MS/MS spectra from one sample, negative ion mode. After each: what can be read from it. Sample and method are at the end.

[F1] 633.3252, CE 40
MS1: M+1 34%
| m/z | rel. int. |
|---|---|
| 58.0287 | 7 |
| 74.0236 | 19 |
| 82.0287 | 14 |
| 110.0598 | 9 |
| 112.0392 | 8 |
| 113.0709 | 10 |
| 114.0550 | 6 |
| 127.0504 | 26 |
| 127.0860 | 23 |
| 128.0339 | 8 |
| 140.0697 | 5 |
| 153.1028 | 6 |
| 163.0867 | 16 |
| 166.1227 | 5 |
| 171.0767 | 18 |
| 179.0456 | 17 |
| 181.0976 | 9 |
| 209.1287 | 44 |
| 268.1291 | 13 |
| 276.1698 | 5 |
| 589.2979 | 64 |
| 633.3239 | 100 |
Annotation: By mass alone: 153.1028 C8H13N2O-, 114.0550 C5H8NO2-, 113.0709 C5H9N2O-, 112.0392 C5H6NO2-, 74.0236 C2H4NO2-, 58.0287 C2H4NO-. tR 3.8 min.

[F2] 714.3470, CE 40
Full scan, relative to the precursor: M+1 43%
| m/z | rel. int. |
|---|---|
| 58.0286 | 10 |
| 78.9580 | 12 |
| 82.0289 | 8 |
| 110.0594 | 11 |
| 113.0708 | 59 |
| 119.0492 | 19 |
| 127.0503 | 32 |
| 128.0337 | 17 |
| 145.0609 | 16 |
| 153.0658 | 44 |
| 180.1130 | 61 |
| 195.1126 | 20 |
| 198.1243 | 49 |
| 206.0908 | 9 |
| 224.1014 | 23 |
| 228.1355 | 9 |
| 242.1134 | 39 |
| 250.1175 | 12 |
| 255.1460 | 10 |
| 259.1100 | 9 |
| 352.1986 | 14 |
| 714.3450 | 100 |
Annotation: By mass alone: 113.0708 C5H9N2O-, 82.0289 C4H4NO-, 58.0286 C2H4NO-. tR 3.8 min.

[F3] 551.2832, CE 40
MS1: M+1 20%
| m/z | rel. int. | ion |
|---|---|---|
| 70.0288 | 12 | C3H4NO- |
| 86.0237 | 6 | C3H4NO2- |
| 96.0079 | 42 | C4H2NO2- |
| 109.0398 | 5 | C5H5N2O- |
| 113.0709 | 37 | C5H9N2O- |
| 114.0186 | 21 | C4H4NO3- |
| 126.0557 | 5 | C6H8NO2- |
| 127.0499 | 33 | C5H7N2O2- |
| 130.0861 | 17 | C6H12NO2- |
| 155.1187 | 5 | C8H15N2O- |
| 180.1140 | 8 |  |
| 183.1492 | 32 | C10H19N2O- |
| 195.1137 | 7 | C10H15N2O2- |
| 210.0871 | 22 | C9H12N3O3- |
| 226.1562 | 7 |  |
| 227.1394 | 100 | C11H19N2O3- |
| 228.0995 | 9 |  |
| 278.1882 | 7 | C20H24N- |
| 323.1717 | 39 |  |
| 324.1559 | 16 |  |
| 436.2586 | 13 |  |
| 533.2830 | 5 |  |
Annotation: C25H39N6O8-; most likely C25H40N6O8 as [M-H]-. No structure assigned. A better scan would help confirm this. (p = 0.93). tR 3.8 min.

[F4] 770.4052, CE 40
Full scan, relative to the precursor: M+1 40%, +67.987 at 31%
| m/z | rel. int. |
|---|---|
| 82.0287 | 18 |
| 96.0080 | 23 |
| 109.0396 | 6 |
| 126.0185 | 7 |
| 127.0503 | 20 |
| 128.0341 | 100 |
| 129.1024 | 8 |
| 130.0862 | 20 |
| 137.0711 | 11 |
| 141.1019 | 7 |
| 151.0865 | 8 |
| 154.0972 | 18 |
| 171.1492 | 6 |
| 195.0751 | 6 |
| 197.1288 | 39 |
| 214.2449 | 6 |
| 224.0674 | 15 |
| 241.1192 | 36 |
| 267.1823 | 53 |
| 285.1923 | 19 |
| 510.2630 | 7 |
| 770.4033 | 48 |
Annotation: By mass alone: 128.0341 C5H6NO3-, 126.0185 C5H4NO3-, 96.0080 C4H2NO2-. tR 3.8 min.

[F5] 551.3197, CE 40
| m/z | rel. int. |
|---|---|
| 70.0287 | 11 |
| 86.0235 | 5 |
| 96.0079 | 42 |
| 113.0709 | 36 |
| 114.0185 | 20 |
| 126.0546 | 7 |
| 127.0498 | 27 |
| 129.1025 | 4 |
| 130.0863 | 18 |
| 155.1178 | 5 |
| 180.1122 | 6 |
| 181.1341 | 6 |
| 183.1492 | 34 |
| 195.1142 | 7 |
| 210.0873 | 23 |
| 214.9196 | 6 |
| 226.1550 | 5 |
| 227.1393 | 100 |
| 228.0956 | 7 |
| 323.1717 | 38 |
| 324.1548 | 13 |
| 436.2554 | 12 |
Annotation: By mass alone: 114.0185 C4H4NO3-, 113.0709 C5H9N2O-, 96.0079 C4H2NO2-, 86.0235 C3H4NO2-, 70.0287 C3H4NO-. The spectrum may be mixed. tR 3.8 min.

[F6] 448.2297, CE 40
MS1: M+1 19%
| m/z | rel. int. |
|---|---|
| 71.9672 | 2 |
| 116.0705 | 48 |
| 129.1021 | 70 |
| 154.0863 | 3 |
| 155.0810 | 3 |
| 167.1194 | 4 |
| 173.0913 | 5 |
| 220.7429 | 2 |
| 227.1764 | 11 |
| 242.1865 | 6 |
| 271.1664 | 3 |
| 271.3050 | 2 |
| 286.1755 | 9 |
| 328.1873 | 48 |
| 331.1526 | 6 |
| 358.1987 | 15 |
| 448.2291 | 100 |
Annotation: Mass differences fit C6H10O5 to 286.1755. By mass alone: 116.0705 C5H10NO2-. Tentative formulas, best first: C19H34N3O9-, score 0.32. tR 3.8 min.

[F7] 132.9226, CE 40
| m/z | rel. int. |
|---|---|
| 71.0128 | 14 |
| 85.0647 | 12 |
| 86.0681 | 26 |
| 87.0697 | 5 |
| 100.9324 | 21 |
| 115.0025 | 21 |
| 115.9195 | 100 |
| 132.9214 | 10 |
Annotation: Not annotated. The spectrum may be mixed. tR 3.8 min.

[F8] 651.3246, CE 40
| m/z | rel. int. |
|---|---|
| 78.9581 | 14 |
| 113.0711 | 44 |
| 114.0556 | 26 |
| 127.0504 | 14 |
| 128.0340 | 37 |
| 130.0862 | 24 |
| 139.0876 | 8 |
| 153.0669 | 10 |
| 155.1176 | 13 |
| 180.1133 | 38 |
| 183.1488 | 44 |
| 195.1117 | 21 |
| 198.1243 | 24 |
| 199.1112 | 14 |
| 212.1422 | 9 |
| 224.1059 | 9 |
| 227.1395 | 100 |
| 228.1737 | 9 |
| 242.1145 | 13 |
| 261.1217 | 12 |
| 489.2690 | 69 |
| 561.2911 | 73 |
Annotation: Mass differences fit C6H10O5 to 489.2690. By mass alone: 139.0876 C7H11N2O-, 128.0340 C5H6NO3-, 114.0556 C5H8NO2-, 113.0711 C5H9N2O-. The spectrum may be mixed. tR 3.9 min.

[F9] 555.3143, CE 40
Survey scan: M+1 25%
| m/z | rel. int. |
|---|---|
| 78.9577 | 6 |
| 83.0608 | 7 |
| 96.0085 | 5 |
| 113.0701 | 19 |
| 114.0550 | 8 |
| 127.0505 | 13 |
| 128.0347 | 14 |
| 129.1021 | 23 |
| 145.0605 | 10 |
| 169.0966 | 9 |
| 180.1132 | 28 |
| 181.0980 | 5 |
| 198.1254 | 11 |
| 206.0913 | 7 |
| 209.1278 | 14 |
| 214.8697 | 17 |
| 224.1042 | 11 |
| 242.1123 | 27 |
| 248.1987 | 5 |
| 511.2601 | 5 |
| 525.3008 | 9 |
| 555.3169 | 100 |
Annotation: Mass differences fit CH2O to 525.3008. By mass alone: 128.0347 C5H6NO3-, 114.0550 C5H8NO2-, 96.0085 C4H2NO2-, 83.0608 C4H7N2-. Tentative formulas, best first: C25H43N6O8-, score 0.12. tR 3.9 min.

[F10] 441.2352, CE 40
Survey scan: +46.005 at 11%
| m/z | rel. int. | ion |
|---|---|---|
| 74.0236 | 27 | C2H4NO2- |
| 82.0288 | 9 | C4H4NO- |
| 88.0390 | 35 | C3H6NO2- |
| 109.0401 | 13 | C5H5N2O- |
| 126.0570 | 9 |  |
| 127.0500 | 62 | C5H7N2O2- |
| 128.0344 | 100 | C5H6NO3- |
| 130.0870 | 16 | C6H12NO2- |
| 143.1192 | 8 |  |
| 155.0797 | 8 |  |
| 166.0880 | 8 |  |
| 180.1025 | 36 | C10H14NO2- |
| 187.1095 | 8 |  |
| 199.0728 | 23 |  |
| 208.1077 | 9 | C10H14N3O2- |
| 223.1068 | 9 | C11H15N2O3- |
| 227.1398 | 24 | C11H19N2O3- |
| 241.1194 | 23 |  |
| 242.1869 | 9 |  |
| 312.1561 | 12 |  |
| 397.2075 | 81 | C18H29N4O6- (C2H4O lost) |
| 423.1901 | 27 |  |
Annotation: Best ion formula, uncertain: C20H33N4O7-. This ion alone may not settle the call. (p = 0.86). tR 3.9 min.

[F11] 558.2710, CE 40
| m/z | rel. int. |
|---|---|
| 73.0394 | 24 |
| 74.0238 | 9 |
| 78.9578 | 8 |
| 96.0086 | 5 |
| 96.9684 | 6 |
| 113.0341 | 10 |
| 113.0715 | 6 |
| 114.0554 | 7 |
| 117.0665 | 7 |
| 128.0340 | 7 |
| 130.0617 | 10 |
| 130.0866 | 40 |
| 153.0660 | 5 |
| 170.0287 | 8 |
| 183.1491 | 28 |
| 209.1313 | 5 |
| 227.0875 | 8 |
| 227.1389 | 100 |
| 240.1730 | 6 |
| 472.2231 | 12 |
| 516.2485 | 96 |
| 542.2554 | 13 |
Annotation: By mass alone: 128.0340 C5H6NO3-, 114.0554 C5H8NO2-, 113.0715 C5H9N2O-, 113.0341 C4H5N2O2-, 74.0238 C2H4NO2-, 73.0394 C2H5N2O-. tR 3.9 min.

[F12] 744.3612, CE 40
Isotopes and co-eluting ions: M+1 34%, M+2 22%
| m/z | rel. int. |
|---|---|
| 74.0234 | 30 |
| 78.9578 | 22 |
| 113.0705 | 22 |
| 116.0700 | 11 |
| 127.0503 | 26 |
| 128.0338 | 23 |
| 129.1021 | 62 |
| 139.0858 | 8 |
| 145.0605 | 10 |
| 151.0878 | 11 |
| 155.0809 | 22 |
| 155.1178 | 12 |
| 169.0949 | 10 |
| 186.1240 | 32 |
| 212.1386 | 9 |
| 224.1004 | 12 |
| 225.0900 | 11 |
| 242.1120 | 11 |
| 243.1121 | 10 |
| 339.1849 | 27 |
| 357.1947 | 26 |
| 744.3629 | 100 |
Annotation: By mass alone: 116.0700 C5H10NO2-, 74.0234 C2H4NO2-. tR 3.9 min.

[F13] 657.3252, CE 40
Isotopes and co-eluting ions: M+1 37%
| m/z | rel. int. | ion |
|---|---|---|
| 84.0443 | 5 | C4H6NO- |
| 102.0548 | 12 | C4H8NO2- |
| 113.0709 | 34 | C5H9N2O- |
| 114.0549 | 39 | C5H8NO2- |
| 115.0863 | 6 | C5H11N2O- |
| 116.0494 | 11 | C8H6N- |
| 128.0341 | 100 | C5H6NO3- |
| 139.0863 | 7 | C7H11N2O- |
| 155.1177 | 8 | C8H15N2O- |
| 163.0866 | 4 | C9H11N2O- |
| 169.0971 | 14 | C8H13N2O2- |
| 181.0973 | 11 | C9H13N2O2- |
| 186.1238 | 11 | C8H16N3O2- |
| 199.1072 | 33 | C9H15N2O3- |
| 225.0880 | 4 |  |
| 243.1074 | 22 |  |
| 265.1676 | 5 | C18H21N2- |
| 266.1515 | 4 | C18H20NO- |
| 329.1506 | 7 |  |
| 528.2825 | 9 |  |
| 639.3121 | 5 | C32H43N6O8- (H2O lost) |
| 657.3235 | 74 | C32H45N6O9- (precursor) |
Annotation: Tentatively CC(NC(=O)C(N)C(C)C)C(=O)N1CCCC1C(=O)NC(Cc1ccccc1)C(=O)N1CCCC1C(=O)NC(CCC(=O)O)C(=O)O or a related isomer (C32H46N6O9, [M-H]-). Class: Carboxylic acids and derivatives. (p = 0.52). tR 3.9 min.
Possible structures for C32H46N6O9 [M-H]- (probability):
0.41 CC(NC(=O)C(N)C(C)C)C(=O)N1CCCC1C(=O)NC(Cc1ccccc1)C(=O)N1CCCC1C(=O)NC(CCC(=O)O)C(=O)O
0.59 none of these

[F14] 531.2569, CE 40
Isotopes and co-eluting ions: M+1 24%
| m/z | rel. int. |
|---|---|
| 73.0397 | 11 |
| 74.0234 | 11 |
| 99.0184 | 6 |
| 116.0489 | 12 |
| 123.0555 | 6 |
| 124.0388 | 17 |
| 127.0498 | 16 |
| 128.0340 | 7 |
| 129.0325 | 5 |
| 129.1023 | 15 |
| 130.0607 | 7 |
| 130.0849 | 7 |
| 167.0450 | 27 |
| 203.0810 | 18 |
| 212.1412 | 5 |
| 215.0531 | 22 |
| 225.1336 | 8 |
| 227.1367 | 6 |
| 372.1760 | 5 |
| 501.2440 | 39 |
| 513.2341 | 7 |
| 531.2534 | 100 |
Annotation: Mass differences fit CH2O to 501.2440. By mass alone: 128.0340 C5H6NO3-, 99.0184 C3H3N2O2-, 74.0234 C2H4NO2-, 73.0397 C2H5N2O-. tR 3.9 min.

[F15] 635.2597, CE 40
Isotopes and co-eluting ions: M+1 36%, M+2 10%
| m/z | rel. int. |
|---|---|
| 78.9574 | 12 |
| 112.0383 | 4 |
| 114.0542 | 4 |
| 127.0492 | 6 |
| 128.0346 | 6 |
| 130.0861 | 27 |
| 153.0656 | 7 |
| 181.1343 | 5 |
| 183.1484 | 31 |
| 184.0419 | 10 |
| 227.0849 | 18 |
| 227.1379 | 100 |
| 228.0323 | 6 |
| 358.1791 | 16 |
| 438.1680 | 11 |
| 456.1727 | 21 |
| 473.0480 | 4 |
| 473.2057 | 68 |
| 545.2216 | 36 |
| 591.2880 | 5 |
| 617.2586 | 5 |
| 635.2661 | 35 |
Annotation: Mass differences fit C6H10O5 to 473.2057. By mass alone: 128.0346 C5H6NO3-. Tentative formulas, best first: C34H39N2O10-, score 0.10. tR 3.9 min.
